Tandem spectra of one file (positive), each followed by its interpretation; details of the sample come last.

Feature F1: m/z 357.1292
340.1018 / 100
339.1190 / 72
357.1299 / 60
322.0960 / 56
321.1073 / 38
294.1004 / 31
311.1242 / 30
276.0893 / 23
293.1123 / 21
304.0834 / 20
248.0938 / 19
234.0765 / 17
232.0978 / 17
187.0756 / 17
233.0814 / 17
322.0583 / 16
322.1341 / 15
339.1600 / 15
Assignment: Tentative composition C15H21N2O8+. Retention time: 1.1 min.
Assigned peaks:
  357.1299 precursor
  339.1190 C15H19N2O7+ (H2O lost)
  311.1242 C14H19N2O6+ (CH2O2 lost)
  304.0834 C15H14NO6+ (2 H2O + NH3 lost)
  234.0765 C12H12NO4+
  233.0814 C13H13O4+
  232.0978 C13H14NO3+
  187.0756 C12H11O2+

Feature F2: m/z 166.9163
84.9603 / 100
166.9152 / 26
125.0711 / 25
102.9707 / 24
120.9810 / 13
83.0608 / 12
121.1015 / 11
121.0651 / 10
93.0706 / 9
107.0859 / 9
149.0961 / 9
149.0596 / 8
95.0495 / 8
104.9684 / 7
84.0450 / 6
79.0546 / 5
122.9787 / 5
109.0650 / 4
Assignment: No annotation. Retention time: 0.6 min.

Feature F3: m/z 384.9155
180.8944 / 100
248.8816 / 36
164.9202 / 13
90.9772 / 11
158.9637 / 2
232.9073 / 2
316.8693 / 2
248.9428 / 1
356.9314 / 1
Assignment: Likely inorganic or metal-containing ion. Retention time: 0.6 min.

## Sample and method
Source given for the study: environmental samples
Mass spectrometer: Q Exactive
Preparation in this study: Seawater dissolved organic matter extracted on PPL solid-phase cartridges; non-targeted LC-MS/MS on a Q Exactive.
Extract: PPL solid-phase extraction
Material: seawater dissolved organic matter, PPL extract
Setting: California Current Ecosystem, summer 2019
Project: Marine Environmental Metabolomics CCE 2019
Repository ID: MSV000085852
